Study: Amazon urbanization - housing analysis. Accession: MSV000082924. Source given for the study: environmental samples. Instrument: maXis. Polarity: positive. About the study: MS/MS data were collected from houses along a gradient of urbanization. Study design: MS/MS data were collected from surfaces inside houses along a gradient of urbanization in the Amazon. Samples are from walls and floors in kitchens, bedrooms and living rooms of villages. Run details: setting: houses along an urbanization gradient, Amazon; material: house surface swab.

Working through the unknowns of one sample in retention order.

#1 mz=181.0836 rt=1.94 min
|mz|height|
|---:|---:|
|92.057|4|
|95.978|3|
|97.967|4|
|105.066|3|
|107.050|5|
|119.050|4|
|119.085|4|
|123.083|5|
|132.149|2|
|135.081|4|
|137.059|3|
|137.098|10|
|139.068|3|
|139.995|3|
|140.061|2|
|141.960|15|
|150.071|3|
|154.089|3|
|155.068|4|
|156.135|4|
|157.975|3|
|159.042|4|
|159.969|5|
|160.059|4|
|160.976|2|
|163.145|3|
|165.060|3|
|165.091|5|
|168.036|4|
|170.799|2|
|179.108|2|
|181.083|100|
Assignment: Ion formula C8H14NaO3+; adduct and structure open. This ion alone may not settle the call.

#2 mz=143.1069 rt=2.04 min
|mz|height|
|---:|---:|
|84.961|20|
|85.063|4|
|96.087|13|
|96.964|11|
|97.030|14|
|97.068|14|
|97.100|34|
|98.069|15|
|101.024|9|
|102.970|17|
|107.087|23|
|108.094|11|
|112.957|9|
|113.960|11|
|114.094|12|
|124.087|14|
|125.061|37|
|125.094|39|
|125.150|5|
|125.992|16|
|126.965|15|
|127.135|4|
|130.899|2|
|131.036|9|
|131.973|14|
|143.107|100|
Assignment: Ion formula C8H15O2+; adduct and structure open.

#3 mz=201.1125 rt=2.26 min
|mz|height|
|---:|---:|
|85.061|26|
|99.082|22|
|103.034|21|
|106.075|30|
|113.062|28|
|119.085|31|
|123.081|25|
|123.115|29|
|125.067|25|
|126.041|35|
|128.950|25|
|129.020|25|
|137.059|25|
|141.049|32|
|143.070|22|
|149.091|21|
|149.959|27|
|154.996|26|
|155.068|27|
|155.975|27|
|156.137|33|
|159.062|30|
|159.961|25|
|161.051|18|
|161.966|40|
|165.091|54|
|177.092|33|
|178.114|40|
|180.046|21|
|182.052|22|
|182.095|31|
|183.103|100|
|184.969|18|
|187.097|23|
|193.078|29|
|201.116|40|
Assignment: Best ion formula, uncertain: C10H17O4+. Much of the strong signal is not assigned to this ion.

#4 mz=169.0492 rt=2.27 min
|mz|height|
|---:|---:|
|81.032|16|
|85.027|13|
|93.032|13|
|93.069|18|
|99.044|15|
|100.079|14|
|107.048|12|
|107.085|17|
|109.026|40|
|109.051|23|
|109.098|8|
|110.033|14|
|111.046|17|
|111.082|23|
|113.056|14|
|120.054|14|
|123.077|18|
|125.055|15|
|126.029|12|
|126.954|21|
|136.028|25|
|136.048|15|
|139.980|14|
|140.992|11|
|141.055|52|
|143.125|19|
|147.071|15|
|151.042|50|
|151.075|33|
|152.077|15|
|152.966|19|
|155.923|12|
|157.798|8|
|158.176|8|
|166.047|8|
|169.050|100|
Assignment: Best ion formula, uncertain: C8H9O4+.

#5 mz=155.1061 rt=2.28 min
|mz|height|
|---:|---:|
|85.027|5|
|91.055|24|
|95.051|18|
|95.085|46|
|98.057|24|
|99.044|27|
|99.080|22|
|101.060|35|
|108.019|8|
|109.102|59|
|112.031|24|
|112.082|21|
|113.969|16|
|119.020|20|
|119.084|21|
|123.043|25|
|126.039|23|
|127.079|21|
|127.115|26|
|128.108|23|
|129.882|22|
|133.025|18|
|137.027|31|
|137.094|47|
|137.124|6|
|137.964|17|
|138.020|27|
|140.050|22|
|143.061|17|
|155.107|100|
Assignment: Ion formula C9H15O2+; adduct and structure open.

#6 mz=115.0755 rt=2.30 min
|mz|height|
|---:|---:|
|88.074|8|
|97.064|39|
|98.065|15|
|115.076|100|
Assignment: C6H11O2+; most likely C6H10O2 as [M+H]+. No structure assigned.
Assigned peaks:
- 97.064 = C6H9O+ loss of H2O
- 115.076 = C6H11O2+ (precursor)

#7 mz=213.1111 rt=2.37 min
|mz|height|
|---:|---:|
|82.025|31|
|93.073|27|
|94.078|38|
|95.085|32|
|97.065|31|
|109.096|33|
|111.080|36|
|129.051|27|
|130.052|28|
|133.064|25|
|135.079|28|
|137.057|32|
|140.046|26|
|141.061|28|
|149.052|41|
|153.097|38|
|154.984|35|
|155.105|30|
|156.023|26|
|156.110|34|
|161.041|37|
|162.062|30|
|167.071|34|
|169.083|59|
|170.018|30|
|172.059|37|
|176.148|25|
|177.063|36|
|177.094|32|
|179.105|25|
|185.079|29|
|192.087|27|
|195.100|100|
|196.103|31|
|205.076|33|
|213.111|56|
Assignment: Best ion formula, uncertain: C11H17O4+. This scan alone may not settle the call. Much of the strong signal is not assigned to this ion.

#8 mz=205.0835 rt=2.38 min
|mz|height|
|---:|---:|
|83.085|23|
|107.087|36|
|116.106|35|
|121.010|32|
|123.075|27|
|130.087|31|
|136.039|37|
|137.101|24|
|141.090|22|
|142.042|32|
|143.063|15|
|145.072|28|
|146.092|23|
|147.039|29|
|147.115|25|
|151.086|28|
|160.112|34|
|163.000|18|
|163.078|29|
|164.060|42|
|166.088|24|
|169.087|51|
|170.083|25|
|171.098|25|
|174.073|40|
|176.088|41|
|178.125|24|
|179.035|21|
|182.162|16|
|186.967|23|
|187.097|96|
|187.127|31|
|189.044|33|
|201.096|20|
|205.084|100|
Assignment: Best ion formula, uncertain: C10H14NaO3+. This ion alone may not settle the call. Much of the strong signal is not assigned to this ion.

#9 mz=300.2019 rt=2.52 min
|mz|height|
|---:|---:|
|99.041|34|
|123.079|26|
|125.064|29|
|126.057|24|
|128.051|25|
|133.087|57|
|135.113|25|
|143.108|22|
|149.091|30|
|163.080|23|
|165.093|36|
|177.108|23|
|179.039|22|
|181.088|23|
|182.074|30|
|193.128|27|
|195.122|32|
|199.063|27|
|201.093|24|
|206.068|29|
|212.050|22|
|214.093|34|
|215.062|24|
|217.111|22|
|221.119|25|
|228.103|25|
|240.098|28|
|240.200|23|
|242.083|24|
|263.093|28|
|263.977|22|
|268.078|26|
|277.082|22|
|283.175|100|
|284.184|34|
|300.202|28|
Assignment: Best ion formula, uncertain: C12H30NO7+. This ion alone may not settle the call. Much of the strong signal is not assigned to this ion.

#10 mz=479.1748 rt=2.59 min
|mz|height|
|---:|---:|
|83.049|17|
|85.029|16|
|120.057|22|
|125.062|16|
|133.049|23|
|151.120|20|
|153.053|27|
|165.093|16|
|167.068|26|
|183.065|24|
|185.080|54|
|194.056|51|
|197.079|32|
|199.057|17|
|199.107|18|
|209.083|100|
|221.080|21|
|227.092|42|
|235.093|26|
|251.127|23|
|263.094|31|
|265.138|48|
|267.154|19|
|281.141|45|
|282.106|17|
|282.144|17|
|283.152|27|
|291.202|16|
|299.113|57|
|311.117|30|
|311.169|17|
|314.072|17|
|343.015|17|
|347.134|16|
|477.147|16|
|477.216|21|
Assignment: Best ion formula, uncertain: C20H31O13+.

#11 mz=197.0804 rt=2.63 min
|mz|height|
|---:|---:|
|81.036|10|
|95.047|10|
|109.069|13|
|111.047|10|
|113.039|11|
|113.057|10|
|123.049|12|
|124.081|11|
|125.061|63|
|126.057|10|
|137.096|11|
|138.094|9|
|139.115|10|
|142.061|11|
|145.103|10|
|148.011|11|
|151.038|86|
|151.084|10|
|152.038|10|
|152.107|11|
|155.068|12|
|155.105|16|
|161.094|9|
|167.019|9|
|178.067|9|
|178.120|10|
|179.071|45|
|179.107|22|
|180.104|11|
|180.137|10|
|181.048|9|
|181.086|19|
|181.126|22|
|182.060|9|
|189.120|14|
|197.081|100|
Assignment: Ion formula C10H13O4+; adduct and structure open.

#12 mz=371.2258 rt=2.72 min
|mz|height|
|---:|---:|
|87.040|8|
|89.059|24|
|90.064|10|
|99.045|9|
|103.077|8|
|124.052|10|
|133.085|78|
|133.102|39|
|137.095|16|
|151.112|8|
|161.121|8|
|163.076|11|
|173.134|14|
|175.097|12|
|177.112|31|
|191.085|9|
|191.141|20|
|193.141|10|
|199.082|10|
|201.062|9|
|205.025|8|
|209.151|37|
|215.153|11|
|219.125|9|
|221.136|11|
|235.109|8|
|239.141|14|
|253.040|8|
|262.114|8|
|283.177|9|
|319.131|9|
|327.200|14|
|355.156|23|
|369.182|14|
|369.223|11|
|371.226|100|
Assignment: Best ion formula, uncertain: C16H35O9+. This scan alone may not settle the call.

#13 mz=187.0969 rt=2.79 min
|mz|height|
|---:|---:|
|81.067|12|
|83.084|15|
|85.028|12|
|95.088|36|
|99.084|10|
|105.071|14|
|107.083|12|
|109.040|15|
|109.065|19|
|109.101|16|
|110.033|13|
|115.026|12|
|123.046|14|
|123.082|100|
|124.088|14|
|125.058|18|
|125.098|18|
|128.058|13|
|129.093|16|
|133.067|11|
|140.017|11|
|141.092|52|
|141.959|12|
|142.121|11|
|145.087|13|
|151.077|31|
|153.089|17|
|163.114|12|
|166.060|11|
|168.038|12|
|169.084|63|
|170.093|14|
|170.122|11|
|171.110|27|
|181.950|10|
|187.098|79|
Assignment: C9H15O4+; most likely C9H14O4 as [M+H]+. No structure assigned.

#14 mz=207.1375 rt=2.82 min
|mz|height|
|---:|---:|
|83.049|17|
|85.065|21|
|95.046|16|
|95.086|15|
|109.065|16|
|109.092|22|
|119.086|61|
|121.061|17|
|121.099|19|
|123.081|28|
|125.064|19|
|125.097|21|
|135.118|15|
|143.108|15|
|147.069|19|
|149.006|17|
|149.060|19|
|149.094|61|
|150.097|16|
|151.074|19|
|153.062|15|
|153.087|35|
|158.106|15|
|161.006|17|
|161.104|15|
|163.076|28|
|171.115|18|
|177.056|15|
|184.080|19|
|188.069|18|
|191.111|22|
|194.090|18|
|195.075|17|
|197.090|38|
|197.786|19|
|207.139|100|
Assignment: Best ion formula, uncertain: C13H19O2+. Much of the strong signal is not assigned to this ion.

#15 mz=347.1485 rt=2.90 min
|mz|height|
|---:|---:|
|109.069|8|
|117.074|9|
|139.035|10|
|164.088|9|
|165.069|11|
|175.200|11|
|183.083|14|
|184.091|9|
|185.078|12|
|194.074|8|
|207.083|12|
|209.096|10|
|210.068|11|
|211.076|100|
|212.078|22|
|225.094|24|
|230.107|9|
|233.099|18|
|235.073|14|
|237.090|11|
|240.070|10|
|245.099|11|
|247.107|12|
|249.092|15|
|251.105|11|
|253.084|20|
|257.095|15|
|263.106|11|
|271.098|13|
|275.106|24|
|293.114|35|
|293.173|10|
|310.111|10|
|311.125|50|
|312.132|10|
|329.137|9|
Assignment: Best ion formula, uncertain: C19H23O6+.

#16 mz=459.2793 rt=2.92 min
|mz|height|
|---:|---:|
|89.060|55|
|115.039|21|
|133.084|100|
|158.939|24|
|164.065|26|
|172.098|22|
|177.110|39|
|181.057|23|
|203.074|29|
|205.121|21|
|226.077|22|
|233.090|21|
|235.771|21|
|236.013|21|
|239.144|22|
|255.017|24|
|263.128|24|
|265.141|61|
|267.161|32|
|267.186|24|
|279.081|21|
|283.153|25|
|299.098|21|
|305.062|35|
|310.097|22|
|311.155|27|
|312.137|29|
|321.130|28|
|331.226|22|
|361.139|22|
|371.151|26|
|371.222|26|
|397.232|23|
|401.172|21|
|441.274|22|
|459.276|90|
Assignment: Best ion formula, uncertain: C20H43O11+. This scan alone may not settle the call. Much of the strong signal is not assigned to this ion.
